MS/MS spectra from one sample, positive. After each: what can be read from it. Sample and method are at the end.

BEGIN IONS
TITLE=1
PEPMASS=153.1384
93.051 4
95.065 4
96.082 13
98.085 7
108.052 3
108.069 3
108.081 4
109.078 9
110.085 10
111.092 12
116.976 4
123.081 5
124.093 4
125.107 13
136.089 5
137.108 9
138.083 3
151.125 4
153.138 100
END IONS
Composition C9H17N2+; not identified further. This scan alone may not settle the call. Retention time: 12.2 min.

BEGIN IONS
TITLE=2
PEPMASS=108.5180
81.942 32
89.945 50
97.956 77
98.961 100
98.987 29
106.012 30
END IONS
Reads as inorganic or metal-containing ion. Estimated probability 0.80. Retention time: 12.2 min.

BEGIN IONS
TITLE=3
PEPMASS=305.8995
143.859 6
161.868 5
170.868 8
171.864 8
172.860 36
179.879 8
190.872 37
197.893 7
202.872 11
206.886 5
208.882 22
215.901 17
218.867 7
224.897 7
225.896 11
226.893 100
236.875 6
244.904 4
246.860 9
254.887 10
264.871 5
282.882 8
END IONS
Reads as inorganic or metal-containing ion. Estimated probability 0.80. Retention time: 12.3 min.

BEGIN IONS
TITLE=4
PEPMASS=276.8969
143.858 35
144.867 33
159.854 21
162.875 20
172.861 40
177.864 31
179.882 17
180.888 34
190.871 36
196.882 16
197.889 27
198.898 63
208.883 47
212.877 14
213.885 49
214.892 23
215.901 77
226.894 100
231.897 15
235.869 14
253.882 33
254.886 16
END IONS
Reads as inorganic or metal-containing ion. Estimated probability 0.80. Retention time: 12.4 min.

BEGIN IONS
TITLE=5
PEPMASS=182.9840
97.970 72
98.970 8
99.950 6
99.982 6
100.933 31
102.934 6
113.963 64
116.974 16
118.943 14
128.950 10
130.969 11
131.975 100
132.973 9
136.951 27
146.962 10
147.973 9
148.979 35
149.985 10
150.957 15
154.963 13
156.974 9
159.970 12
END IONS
Reads as inorganic or metal-containing ion. Estimated probability 0.80. Retention time: 12.5 min.

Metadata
Mass spectrometer: maXis
Run details: method: positive ESI, C18 RP-UPLC, maXis Impact, methanol blank; run type: blank
